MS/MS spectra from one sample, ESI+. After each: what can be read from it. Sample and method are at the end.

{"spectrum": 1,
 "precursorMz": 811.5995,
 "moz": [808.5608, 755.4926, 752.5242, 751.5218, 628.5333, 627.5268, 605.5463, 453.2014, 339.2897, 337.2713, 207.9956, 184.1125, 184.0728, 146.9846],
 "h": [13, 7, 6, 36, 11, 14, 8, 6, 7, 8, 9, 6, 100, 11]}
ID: Tentatively the lipid PC 38:4 (C46H84NO8P, [M+H]+). The selected precursor is its M+1 isotope peak. (p = 0.64). RT 11.1 min.

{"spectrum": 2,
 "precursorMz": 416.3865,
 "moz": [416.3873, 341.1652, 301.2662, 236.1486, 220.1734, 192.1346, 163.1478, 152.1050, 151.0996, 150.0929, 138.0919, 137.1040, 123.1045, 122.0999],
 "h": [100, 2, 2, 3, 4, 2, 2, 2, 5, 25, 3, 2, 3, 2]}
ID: Best ion formula, uncertain: C28H50NO+. A better scan would help confirm this. RT 11.5 min.

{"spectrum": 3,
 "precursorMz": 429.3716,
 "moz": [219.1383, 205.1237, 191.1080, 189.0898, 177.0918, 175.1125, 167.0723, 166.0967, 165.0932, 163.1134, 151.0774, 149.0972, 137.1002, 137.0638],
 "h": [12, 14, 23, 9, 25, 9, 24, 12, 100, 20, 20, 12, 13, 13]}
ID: Composition C29H49O2+; not identified further. A better scan would help confirm this. Some main peaks are unassigned, so the spectrum may be mixed. RT 11.0 min.

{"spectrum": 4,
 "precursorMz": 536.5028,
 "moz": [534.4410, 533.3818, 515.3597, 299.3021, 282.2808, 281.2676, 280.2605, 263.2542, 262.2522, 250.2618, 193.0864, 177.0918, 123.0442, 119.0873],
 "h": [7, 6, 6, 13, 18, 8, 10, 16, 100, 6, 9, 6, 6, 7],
 "ann": ["", "", "", "", "C18H36NO+", "", "", "", "C18H32N+", "", "", "C11H13O2+", "C7H7O2+", ""]}
ID: Likely formula C34H65NO3 ([M+H]+, ion C34H66NO3+). (p = 0.75). RT 11.4 min.

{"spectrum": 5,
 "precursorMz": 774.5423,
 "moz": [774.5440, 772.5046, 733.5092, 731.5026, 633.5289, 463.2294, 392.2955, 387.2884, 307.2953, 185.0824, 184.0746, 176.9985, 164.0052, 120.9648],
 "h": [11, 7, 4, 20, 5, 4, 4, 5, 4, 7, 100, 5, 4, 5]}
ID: Composition C45H77NO7P+; not identified further. A better scan would help confirm this. RT 11.3 min.

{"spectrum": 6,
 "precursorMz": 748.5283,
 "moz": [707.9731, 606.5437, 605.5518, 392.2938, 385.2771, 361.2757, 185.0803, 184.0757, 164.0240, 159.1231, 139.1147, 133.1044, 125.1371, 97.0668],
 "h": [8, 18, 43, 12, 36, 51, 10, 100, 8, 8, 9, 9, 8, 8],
 "ann": ["", "C38H72NO4+", "C39H73O4+", "", "C28H35N+•", "C23H37O3+", "", "C12H10NO+", "", "", "", "", "", ""]}
ID: Best ion formula, uncertain: C43H75NO7P+. A better scan would help confirm this. (p = 0.75). RT 11.6 min.

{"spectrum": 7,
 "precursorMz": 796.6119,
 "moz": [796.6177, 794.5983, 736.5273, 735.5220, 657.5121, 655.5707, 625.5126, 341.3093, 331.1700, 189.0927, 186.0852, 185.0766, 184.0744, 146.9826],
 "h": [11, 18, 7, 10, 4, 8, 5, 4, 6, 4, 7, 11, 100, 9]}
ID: Best ion formula, uncertain: C46H85NO7P+. The selected precursor is its M+2 isotope peak. (p = 0.50). RT 11.0 min.

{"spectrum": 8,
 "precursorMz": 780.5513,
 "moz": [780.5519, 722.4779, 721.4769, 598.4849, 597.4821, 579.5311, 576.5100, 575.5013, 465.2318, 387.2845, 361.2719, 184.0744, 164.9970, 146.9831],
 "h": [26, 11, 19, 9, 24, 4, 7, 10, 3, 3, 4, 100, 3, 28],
 "ann": ["C42H80NNaO8P+ precursor", "", "C39H71NaO8P+ (C3H9N lost)", "", "", "", "", "", "", "", "", "", "", ""]}
ID: Best ion formula, uncertain: C42H80NNaO8P+. Likely class: Glycerophospholipids. (p = 0.62). RT 11.3 min.

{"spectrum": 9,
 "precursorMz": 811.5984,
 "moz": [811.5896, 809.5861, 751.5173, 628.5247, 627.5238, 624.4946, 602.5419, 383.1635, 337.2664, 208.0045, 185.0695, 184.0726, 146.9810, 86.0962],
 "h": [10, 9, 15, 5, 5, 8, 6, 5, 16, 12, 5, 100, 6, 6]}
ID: Likely the lipid PC 38:4 (C46H84NO8P, [M+H]+). The selected precursor is its M+1 isotope peak. (p = 0.73). RT 11.0 min.

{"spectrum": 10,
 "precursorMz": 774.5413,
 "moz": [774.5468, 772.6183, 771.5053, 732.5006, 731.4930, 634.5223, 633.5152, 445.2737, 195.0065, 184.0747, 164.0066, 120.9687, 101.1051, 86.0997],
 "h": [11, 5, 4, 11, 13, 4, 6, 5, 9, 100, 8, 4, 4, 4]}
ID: Best ion formula, uncertain: C45H77NO7P+. RT 11.6 min.

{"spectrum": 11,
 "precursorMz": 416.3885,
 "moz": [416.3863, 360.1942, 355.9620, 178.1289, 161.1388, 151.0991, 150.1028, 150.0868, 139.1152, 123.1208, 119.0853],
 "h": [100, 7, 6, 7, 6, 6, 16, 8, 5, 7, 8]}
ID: Best ion formula, uncertain: C28H50NO+. A better scan would help confirm this. RT 11.2 min.

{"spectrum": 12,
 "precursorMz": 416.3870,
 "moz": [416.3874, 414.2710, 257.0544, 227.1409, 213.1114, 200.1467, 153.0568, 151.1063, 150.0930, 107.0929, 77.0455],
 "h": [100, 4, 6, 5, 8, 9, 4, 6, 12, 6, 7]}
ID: Best ion formula, uncertain: C28H50NO+. A better scan would help confirm this. RT 11.2 min.

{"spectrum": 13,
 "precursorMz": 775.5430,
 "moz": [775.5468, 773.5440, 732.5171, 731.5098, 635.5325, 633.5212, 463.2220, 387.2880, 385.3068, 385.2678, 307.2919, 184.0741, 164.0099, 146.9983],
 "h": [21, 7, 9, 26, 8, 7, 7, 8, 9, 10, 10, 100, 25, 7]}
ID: Best ion formula, uncertain: C45H77NO7P+. The selected precursor is its M+1 isotope peak. (p = 0.71). RT 11.4 min.

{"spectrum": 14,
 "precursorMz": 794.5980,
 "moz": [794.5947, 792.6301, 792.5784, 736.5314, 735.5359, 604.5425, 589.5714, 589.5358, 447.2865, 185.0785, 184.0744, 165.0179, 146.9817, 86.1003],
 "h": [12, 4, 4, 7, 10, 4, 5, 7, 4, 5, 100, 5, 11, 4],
 "ann": ["", "", "", "C42H75NO7P+ (C4H10 lost)", "C43H76O7P+ (C3H9N lost)", "", "", "", "C23H44O6P+", "", "C5H15NO4P+", "C8H5O4+", "", ""]}
ID: Tentatively the lipid PC O-38:5 (C46H84NO7P, [M+H]+). A better scan would help confirm this. (p = 0.64). RT 10.9 min.

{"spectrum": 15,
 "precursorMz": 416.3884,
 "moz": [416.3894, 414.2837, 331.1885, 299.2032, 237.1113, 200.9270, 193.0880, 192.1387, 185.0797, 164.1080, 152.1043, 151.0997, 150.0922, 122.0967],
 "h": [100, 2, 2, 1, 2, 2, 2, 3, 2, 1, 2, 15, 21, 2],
 "ann": ["C28H50NO+ precursor", "", "", "", "", "", "", "C12H18NO+", "", "C10H14NO+", "", "C9H13NO+•", "C9H12NO+", "C8H12N+"]}
ID: Best ion formula, uncertain: C28H50NO+. A better scan would help confirm this. (p = 0.67). RT 11.5 min.
Ranked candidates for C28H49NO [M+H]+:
- CC(C)CCCC(C)C1CCC2C3C(C)CC4N(C)C(=O)CCC4(C)C3CCC12C, p=0.21
- CCC1CC2NC(=O)CCC2(C)C2CCC3(C)C(C(C)CCCC(C)C)CCC3C12, p=0.04
- Cc1cc2c(c(C)c1O)CCC(C)(CCCC(C)CCCC(C)CCCC(C)C)N2, p=0.03
- other, p=0.72

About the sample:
Species: Homo sapiens
MS platform: maXis
Extract: ethyl acetate and methanol
Method: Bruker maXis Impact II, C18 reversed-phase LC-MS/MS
Clinical group: cystic fibrosis
Material: sputum
Study: Longitudinal CF Sputum Samples
